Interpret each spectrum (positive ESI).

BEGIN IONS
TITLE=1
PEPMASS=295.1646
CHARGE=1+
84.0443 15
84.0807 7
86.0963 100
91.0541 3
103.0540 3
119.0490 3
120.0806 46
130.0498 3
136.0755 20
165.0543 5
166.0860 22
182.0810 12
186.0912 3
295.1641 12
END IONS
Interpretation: Likely H-Tyr-Leu-OH, CC(C)CC(NC(=O)C(N)Cc1ccc(O)cc1)C(=O)O or a close isomer (C15H22N2O4, [M+H]+). tR 2.0 min.
Peak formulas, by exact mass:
- 295.1641 C15H23N2O4+ (precursor)
- 182.0810 C9H12NO3+
- 166.0860 C9H12NO2+
- 165.0543 C9H9O3+
- 136.0755 C8H10NO+
- 120.0806 C8H10N+
- 86.0963 C5H12N+
- 84.0807 C5H10N+
- 84.0443 C4H6NO+

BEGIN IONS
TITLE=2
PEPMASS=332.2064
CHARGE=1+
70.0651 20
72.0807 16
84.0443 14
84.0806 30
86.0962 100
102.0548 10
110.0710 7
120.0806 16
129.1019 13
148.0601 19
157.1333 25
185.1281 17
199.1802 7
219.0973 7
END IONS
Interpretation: Tentative composition C16H30NO6+. This scan alone may not settle the call. tR 2.0 min.
Peak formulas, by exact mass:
- 148.0601 C5H10NO4+
- 120.0806 C8H10N+
- 102.0548 C4H8NO2+
- 86.0962 C5H12N+
- 84.0806 C5H10N+
- 84.0443 C4H6NO+
- 72.0807 C4H10N+
- 70.0651 C4H8N+

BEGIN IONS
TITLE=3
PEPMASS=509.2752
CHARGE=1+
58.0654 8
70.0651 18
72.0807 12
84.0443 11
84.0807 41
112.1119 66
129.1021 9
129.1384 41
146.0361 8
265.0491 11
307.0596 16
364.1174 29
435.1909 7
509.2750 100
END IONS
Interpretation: Tentative composition C28H37N4O5+. tR 2.0 min.
Peak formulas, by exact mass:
- 509.2750 C28H37N4O5+ (precursor)
- 435.1909 C25H27N2O5+ (loss of C3H10N2)
- 364.1174 C21H18NO5+
- 307.0596 C18H11O5+
- 265.0491 C16H9O4+
- 146.0361 C9H6O2+•
- 129.1384 C7H17N2+
- 129.1021 C6H13N2O+
- 112.1119 C7H14N+
- 84.0807 C5H10N+
- 84.0443 C4H6NO+
- 72.0807 C4H10N+
- 70.0651 C4H8N+
- 58.0654 C3H8N+

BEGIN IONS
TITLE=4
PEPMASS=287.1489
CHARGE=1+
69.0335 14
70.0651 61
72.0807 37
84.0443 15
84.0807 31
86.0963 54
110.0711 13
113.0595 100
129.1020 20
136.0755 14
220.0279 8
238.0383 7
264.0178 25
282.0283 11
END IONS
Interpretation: Small ions: 136.0755 C8H10NO+, 129.1020 C6H13N2O+, 113.0595 C6H9O2+, 110.0711 C5H8N3+, 86.0963 C5H12N+, 84.0807 C5H10N+, 84.0443 C4H6NO+, 72.0807 C4H10N+, 70.0651 C4H8N+, 69.0335 C4H5O+. Often a marker: 86.0963 (leucine or isoleucine immonium), 84.0807 (lysine or pipecolate immonium), 70.0651 (proline immonium); isomers are possible. tR 2.0 min.

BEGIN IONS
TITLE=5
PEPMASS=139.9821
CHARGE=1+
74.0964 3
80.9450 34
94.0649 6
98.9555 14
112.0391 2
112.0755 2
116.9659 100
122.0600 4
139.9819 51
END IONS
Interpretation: Reads as inorganic or metal-containing ion. tR 2.0 min.

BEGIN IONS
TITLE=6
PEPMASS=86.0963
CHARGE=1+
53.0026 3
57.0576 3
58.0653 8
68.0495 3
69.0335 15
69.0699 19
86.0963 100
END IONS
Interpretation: Likely formula C5H11N ([M+H]+, ion C5H12N+). tR 2.0 min.
Peak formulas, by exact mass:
- 86.0963 C5H12N+ (precursor)
- 69.0699 C5H9+ (loss of NH3)
- 58.0653 C3H8N+ (loss of C2H4)
Structure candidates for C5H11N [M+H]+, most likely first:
- pentan-2-imine, CCCC(C)=N, p=0.15
- Piperidine, C1CCNCC1, p=0.10
- other, p=0.75

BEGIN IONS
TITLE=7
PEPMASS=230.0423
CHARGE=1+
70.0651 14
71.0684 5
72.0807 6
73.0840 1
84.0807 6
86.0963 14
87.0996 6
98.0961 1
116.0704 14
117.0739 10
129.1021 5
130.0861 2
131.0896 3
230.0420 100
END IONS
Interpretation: Tentative composition C10H9NNaO4+. This ion alone may not settle the call. tR 2.1 min.

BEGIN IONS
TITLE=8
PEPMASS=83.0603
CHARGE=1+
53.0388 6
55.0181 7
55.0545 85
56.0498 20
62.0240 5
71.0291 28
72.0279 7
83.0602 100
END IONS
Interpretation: Likely formula C4H6N2 ([M+H]+, ion C4H7N2+). tR 2.1 min.

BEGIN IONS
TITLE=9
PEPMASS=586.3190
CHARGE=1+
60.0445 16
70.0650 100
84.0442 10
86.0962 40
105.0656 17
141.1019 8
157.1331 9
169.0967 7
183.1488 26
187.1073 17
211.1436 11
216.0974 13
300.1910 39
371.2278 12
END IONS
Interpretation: Likely formula C25H43N7O9 ([M+H]+, ion C25H44N7O9+). Class: Polypeptides. tR 2.1 min.
Peak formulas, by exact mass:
- 300.1910 C14H26N3O4+
- 216.0974 C8H14N3O4+
- 211.1436 C11H19N2O2+
- 187.1073 C8H15N2O3+
- 183.1488 C10H19N2O+
- 169.0967 C8H13N2O2+
- 157.1331 C8H17N2O+
- 141.1019 C7H13N2O+
- 105.0656 C3H9N2O2+
- 86.0962 C5H12N+
- 84.0442 C4H6NO+
- 70.0650 C4H8N+
- 60.0445 C2H6NO+
Structure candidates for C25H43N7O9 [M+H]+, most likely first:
- CC(C)CC(NC(=O)C1CCCN1C(=O)C(C)NC(=O)C(CCC(N)=O)NC(=O)C(N)CO)C(=O)NC(C)C(=O)O (in silico), p=0.15
- other, p=0.85

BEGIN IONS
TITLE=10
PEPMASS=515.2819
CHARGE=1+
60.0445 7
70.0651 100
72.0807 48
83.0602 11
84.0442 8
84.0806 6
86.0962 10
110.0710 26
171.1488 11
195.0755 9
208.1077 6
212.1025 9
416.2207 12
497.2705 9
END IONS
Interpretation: Likely formula C22H38N6O8 ([M+H]+, ion C22H39N6O8+). Class: Polypeptides. This scan alone may not settle the call. tR 2.2 min.
Peak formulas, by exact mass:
- 497.2705 C22H37N6O7+ (loss of H2O)
- 212.1025 C9H14N3O3+
- 208.1077 C10H14N3O2+
- 195.0755 C9H11N2O3+
- 171.1488 C9H19N2O+
- 110.0710 C5H8N3+
- 86.0962 C5H12N+
- 84.0806 C5H10N+
- 84.0442 C4H6NO+
- 83.0602 C4H7N2+
- 72.0807 C4H10N+
- 70.0651 C4H8N+
- 60.0445 C2H6NO+
Structure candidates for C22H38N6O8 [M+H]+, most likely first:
- CC(C)CC(NC(=O)C(C)NC(=O)C1CCCN1)C(=O)NC(CO)C(=O)NC(CCC(N)=O)C(=O)O (in silico), p=0.12
- other, p=0.88

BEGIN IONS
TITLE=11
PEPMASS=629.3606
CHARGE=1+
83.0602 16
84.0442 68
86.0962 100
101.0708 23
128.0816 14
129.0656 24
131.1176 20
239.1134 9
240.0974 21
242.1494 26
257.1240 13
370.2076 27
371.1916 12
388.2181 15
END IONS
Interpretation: Likely formula C27H48N8O9 ([M+H]+, ion C27H49N8O9+). Class: Polypeptides. tR 2.2 min.
Peak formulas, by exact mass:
- 388.2181 C16H30N5O6+
- 371.1916 C16H27N4O6+
- 257.1240 C10H17N4O4+
- 242.1494 C11H20N3O3+
- 240.0974 C10H14N3O4+
- 239.1134 C10H15N4O3+
- 131.1176 C6H15N2O+
- 129.0656 C5H9N2O2+
- 128.0816 C5H10N3O+
- 101.0708 C4H9N2O+
- 86.0962 C5H12N+
- 84.0442 C4H6NO+
- 83.0602 C4H7N2+

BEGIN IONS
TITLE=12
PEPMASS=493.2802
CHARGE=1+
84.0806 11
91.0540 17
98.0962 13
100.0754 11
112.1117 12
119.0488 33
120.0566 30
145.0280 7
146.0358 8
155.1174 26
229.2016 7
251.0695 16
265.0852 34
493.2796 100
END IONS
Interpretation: Likely formula C28H36N4O4 ([M+H]+, ion C28H37N4O4+). tR 2.2 min.
Peak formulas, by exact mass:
- 493.2796 C28H37N4O4+ (precursor)
- 265.0852 C17H13O3+
- 251.0695 C16H11O3+
- 229.2016 C11H25N4O+
- 155.1174 C8H15N2O+
- 146.0358 C9H6O2+•
- 145.0280 C9H5O2+
- 120.0566 C8H8O+•
- 119.0488 C8H7O+
- 112.1117 C7H14N+
- 100.0754 C5H10NO+
- 98.0962 C6H12N+
- 91.0540 C7H7+
- 84.0806 C5H10N+
Structure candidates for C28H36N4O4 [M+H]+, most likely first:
- O=C1C2c3cc(ccc3OC2c2ccc(O)cc2)C2CC(O)=NCCCN1CCCCNCCCN2, p=0.24
- O=C1CC2NCCCNCCCCN(CCCN1)C(=O)C=Cc1ccc(O)c(c1)Oc1ccc2cc1, p=0.20
- O=C1CC2NCCCNCCCCN(CCCN1)C(=O)C1c3c(cccc32)OC1c1ccc(O)cc1, p=0.06
- O=C1CC2NCCCCNCCCN(CCCN1)C(=O)C1c3cc2ccc3OC1c1ccc(O)cc1, p=0.03
- other, p=0.47

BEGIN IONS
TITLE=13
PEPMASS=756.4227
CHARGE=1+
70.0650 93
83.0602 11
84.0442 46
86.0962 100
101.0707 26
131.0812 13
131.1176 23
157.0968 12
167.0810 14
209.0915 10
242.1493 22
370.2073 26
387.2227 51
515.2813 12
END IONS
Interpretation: Likely formula C33H57N9O11 ([M+H]+, ion C33H58N9O11+). Class: Polypeptides. tR 2.2 min.
Peak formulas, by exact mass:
- 515.2813 C22H39N6O8+
- 242.1493 C11H20N3O3+
- 209.0915 C10H13N2O3+
- 167.0810 C8H11N2O2+
- 157.0968 C7H13N2O2+
- 131.1176 C6H15N2O+
- 131.0812 C5H11N2O2+
- 101.0707 C4H9N2O+
- 86.0962 C5H12N+
- 84.0442 C4H6NO+
- 83.0602 C4H7N2+
- 70.0650 C4H8N+

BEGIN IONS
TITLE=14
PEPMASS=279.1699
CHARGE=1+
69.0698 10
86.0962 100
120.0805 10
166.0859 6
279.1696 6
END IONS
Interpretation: Likely H-Ile-Phe, CCC(C)C(N)C(=O)NC(Cc1ccccc1)C(=O)O or a close isomer (C15H22N2O3, [M+H]+). Class: Carboxylic acids and derivatives. tR 2.3 min.
Peak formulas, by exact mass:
- 279.1696 C15H23N2O3+ (precursor)
- 166.0859 C9H12NO2+
- 120.0805 C8H10N+
- 86.0962 C5H12N+
- 69.0698 C5H9+
Structure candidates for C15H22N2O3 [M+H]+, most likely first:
- H-Ile-Phe, CCC(C)C(N)C(=O)NC(Cc1ccccc1)C(=O)O, p=0.75
- other, p=0.25

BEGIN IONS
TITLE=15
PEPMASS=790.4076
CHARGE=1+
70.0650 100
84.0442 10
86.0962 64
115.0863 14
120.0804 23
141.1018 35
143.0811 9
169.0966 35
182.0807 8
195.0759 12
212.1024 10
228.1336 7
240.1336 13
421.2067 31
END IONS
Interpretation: Tentative composition C36H56N9O11+. tR 2.3 min.
Peak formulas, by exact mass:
- 240.1336 C11H18N3O3+
- 228.1336 C10H18N3O3+
- 212.1024 C9H14N3O3+
- 195.0759 C9H11N2O3+
- 182.0807 C9H12NO3+
- 169.0966 C8H13N2O2+
- 143.0811 C6H11N2O2+
- 141.1018 C7H13N2O+
- 120.0804 C8H10N+
- 115.0863 C5H11N2O+
- 86.0962 C5H12N+
- 84.0442 C4H6NO+
- 70.0650 C4H8N+

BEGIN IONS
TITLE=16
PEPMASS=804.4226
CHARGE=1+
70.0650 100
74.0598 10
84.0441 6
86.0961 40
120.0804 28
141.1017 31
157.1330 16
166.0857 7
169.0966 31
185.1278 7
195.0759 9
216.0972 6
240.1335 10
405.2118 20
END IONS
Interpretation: Likely formula C37H57N9O11 ([M+H]+, ion C37H58N9O11+). tR 2.3 min.
Peak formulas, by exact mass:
- 240.1335 C11H18N3O3+
- 216.0972 C8H14N3O4+
- 195.0759 C9H11N2O3+
- 185.1278 C9H17N2O2+
- 169.0966 C8H13N2O2+
- 166.0857 C9H12NO2+
- 157.1330 C8H17N2O+
- 141.1017 C7H13N2O+
- 120.0804 C8H10N+
- 86.0961 C5H12N+
- 84.0441 C4H6NO+
- 74.0598 C3H8NO+
- 70.0650 C4H8N+

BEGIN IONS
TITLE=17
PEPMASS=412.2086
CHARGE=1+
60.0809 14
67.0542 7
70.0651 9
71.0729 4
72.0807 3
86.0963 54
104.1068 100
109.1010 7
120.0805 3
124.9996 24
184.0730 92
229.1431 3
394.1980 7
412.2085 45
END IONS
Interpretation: Tentatively the lipid LPC 9:1;O (C17H34NO8P, [M+H]+). tR 2.3 min.
Peak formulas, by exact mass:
- 412.2085 C17H35NO8P+ (precursor)
- 394.1980 C17H33NO7P+ (loss of H2O)
- 184.0730 C5H15NO4P+
- 124.9996 C2H6O4P+
- 109.1010 C8H13+
- 104.1068 C5H14NO+
- 86.0963 C5H12N+
- 70.0651 C4H8N+
- 67.0542 C5H7+
- 60.0809 C3H10N+

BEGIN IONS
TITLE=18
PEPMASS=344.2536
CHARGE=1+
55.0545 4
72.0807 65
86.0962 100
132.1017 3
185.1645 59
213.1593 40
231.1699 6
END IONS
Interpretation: Tentatively Val-Leu-Ile, CCC(C)C(NC(=O)C(CC(C)C)NC(=O)C(N)C(C)C)C(=O)O or a related isomer (C17H33N3O4, [M+H]+). Class: Polypeptides. tR 2.3 min.
Peak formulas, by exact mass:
- 231.1699 C11H23N2O3+
- 213.1593 C11H21N2O2+
- 185.1645 C10H21N2O+
- 86.0962 C5H12N+
- 72.0807 C4H10N+
Structure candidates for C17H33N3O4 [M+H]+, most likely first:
- Val-Ile-Ile, CCC(C)C(NC(=O)C(NC(=O)C(N)C(C)C)C(C)CC)C(=O)O, p=0.06
- Val-Ile-Leu, CCC(C)C(NC(=O)C(N)C(C)C)C(=O)NC(CC(C)C)C(=O)O, p=0.04
- Val-Leu-Ile, CCC(C)C(NC(=O)C(CC(C)C)NC(=O)C(N)C(C)C)C(=O)O, p=0.03
- other, p=0.87

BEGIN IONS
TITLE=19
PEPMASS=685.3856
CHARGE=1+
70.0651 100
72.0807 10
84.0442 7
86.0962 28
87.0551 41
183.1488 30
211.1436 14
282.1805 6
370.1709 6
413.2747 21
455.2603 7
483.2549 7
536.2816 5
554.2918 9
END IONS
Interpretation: Small ions: 87.0551 C3H7N2O+, 86.0962 C5H12N+, 84.0442 C4H6NO+, 72.0807 C4H10N+, 70.0651 C4H8N+. Often a marker: 86.0962 (leucine or isoleucine immonium), 70.0651 (proline immonium); isomers are possible. tR 2.3 min.

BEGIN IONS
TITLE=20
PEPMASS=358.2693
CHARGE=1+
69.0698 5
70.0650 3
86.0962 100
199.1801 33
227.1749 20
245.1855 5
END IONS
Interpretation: Likely formula C18H35N3O4 ([M+H]+, ion C18H36N3O4+). tR 2.3 min.
Peak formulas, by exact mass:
- 245.1855 C12H25N2O3+
- 227.1749 C12H23N2O2+
- 199.1801 C11H23N2O+
- 86.0962 C5H12N+
- 69.0698 C5H9+
Structure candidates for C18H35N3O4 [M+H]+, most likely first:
- Leu-leu-leu, CC(C)CC(N)C(=O)NC(CC(C)C)C(=O)NC(CC(C)C)C(=O)O, p=0.15
- Ile-Ile-Ile, CCC(C)C(N)C(=O)NC(C(=O)NC(C(=O)O)C(C)CC)C(C)CC, p=0.04
- other, p=0.81

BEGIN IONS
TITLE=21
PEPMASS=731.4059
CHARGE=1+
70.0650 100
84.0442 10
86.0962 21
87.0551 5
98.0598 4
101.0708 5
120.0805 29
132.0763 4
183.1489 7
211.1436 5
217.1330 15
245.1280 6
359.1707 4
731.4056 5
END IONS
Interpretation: Tentatively CC(C)CC(N)C(=O)N1CCCC1C(=O)NC(Cc1ccccc1)C(=O)NC(CC(N)=O)C(=O)NC(CCC(N)=O)C(=O)NC(CC(C)C)C(=O)O or a related isomer (C35H54N8O9, [M+H]+). Class: Polypeptides. tR 2.4 min.
Peak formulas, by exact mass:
- 731.4056 C35H55N8O9+ (precursor)
- 245.1280 C14H17N2O2+
- 217.1330 C13H17N2O+
- 211.1436 C11H19N2O2+
- 183.1489 C10H19N2O+
- 132.0763 C4H10N3O2+
- 120.0805 C8H10N+
- 101.0708 C4H9N2O+
- 87.0551 C3H7N2O+
- 86.0962 C5H12N+
- 84.0442 C4H6NO+
- 70.0650 C4H8N+
Structure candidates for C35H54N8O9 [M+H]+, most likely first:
- CC(C)CC(N)C(=O)N1CCCC1C(=O)NC(Cc1ccccc1)C(=O)NC(CC(N)=O)C(=O)NC(CCC(N)=O)C(=O)NC(CC(C)C)C(=O)O, p=0.27
- other, p=0.73

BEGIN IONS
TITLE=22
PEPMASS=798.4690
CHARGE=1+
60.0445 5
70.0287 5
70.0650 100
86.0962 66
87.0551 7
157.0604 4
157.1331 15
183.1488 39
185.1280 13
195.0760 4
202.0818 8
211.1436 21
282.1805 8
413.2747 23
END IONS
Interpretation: Tentative composition C36H64N9O11+. tR 2.4 min.
Peak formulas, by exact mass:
- 282.1805 C14H24N3O3+
- 211.1436 C11H19N2O2+
- 202.0818 C7H12N3O4+
- 195.0760 C9H11N2O3+
- 185.1280 C9H17N2O2+
- 183.1488 C10H19N2O+
- 157.1331 C8H17N2O+
- 157.0604 C6H9N2O3+
- 87.0551 C3H7N2O+
- 86.0962 C5H12N+
- 70.0650 C4H8N+
- 70.0287 C3H4NO+
- 60.0445 C2H6NO+

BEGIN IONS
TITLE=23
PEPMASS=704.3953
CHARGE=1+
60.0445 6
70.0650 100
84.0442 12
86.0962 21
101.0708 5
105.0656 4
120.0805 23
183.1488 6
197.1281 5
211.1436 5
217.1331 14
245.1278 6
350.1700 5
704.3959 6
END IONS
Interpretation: Tentatively CC(C)CC(N)C(=O)N1CCCC1C(=O)NC(Cc1ccccc1)C(=O)NC(CO)C(=O)NC(CCC(N)=O)C(=O)NC(CC(C)C)C(=O)O or a related isomer (C34H53N7O9, [M+H]+). Class: Polypeptides. tR 2.4 min.
Peak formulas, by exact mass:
- 704.3959 C34H54N7O9+ (precursor)
- 350.1700 C17H24N3O5+
- 245.1278 C14H17N2O2+
- 217.1331 C13H17N2O+
- 211.1436 C11H19N2O2+
- 197.1281 C10H17N2O2+
- 183.1488 C10H19N2O+
- 120.0805 C8H10N+
- 105.0656 C3H9N2O2+
- 101.0708 C4H9N2O+
- 86.0962 C5H12N+
- 84.0442 C4H6NO+
- 70.0650 C4H8N+
- 60.0445 C2H6NO+
Structure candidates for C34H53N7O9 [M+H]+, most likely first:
- CC(C)CC(N)C(=O)N1CCCC1C(=O)NC(Cc1ccccc1)C(=O)NC(CO)C(=O)NC(CCC(N)=O)C(=O)NC(CC(C)C)C(=O)O, p=0.54
- CCC(C)C(NC(=O)C(CCC(N)=O)NC(=O)C(CO)NC(=O)C(Cc1ccccc1)NC(=O)C1CCCN1C(=O)C(N)CC(C)C)C(=O)O (in silico), p=0.03
- other, p=0.43

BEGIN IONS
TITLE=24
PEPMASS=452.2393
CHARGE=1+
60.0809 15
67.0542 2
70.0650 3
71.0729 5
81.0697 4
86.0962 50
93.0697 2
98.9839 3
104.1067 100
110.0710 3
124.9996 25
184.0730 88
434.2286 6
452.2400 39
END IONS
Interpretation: Likely formula C20H38NO8P ([M+H]+, ion C20H39NO8P+). Class: Glycerophospholipids. tR 2.4 min.
Peak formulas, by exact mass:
- 452.2400 C20H39NO8P+ (precursor)
- 434.2286 C20H37NO7P+ (loss of H2O)
- 184.0730 C5H15NO4P+
- 124.9996 C2H6O4P+
- 104.1067 C5H14NO+
- 86.0962 C5H12N+
- 60.0809 C3H10N+

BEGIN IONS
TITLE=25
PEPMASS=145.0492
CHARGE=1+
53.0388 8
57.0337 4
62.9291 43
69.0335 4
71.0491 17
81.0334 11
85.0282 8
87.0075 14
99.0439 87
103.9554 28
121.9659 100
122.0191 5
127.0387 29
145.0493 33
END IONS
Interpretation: The ion is C6H9O4+. tR 2.5 min.

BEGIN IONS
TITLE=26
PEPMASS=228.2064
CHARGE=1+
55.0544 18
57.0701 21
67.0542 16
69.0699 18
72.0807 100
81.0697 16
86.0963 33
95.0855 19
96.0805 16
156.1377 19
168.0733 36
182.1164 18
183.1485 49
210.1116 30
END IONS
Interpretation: The ion is C12H26N3O+. This scan alone may not settle the call. tR 2.5 min.
Peak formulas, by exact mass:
- 183.1485 C10H19N2O+ (loss of C2H7N)
- 156.1377 C9H18NO+ (loss of C3H8N2)
- 96.0805 C6H10N+
- 95.0855 C7H11+
- 86.0963 C5H12N+
- 81.0697 C6H9+
- 72.0807 C4H10N+
- 69.0699 C5H9+
- 67.0542 C5H7+
- 57.0701 C4H9+
- 55.0544 C4H7+

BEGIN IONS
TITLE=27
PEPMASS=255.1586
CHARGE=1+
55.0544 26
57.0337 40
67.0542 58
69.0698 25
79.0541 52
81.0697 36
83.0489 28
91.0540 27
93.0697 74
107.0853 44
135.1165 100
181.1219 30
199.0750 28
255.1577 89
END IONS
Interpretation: Likely formula C14H22O4 ([M+H]+, ion C14H23O4+). tR 2.5 min.
Peak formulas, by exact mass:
- 255.1577 C14H23O4+ (precursor)
- 181.1219 C11H17O2+ (loss of C3H6O2)
- 135.1165 C10H15+
- 107.0853 C8H11+
- 93.0697 C7H9+
- 91.0540 C7H7+
- 83.0489 C5H7O+
- 81.0697 C6H9+
- 79.0541 C6H7+
- 69.0698 C5H9+
- 67.0542 C5H7+
- 57.0337 C3H5O+
- 55.0544 C4H7+

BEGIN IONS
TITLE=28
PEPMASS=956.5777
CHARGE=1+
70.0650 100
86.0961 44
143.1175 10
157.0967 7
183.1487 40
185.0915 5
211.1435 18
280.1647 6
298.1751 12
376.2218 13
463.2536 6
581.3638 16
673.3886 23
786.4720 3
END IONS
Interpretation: Tentative composition C48H78N9O11+. tR 2.6 min.
Peak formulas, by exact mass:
- 376.2218 C20H30N3O4+
- 298.1751 C14H24N3O4+
- 280.1647 C14H22N3O3+
- 211.1435 C11H19N2O2+
- 185.0915 C8H13N2O3+
- 183.1487 C10H19N2O+
- 157.0967 C7H13N2O2+
- 143.1175 C7H15N2O+
- 86.0961 C5H12N+
- 70.0650 C4H8N+

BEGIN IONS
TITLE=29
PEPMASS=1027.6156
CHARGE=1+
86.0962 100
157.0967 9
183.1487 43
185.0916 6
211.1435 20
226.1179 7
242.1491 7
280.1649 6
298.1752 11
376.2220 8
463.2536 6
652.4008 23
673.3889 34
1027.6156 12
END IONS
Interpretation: Tentative composition C51H83N10O12+. tR 2.6 min.
Peak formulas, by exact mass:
- 1027.6156 C51H83N10O12+ (precursor)
- 376.2220 C20H30N3O4+
- 298.1752 C14H24N3O4+
- 280.1649 C14H22N3O3+
- 242.1491 C11H20N3O3+
- 226.1179 C10H16N3O3+
- 211.1435 C11H19N2O2+
- 185.0916 C8H13N2O3+
- 183.1487 C10H19N2O+
- 157.0967 C7H13N2O2+
- 86.0962 C5H12N+

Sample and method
Sample origin: Mus musculus
MS platform: Q Exactive
Material: stomach tissue
Method: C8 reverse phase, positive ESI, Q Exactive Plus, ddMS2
Study: Mice GIMap Stomach Positive
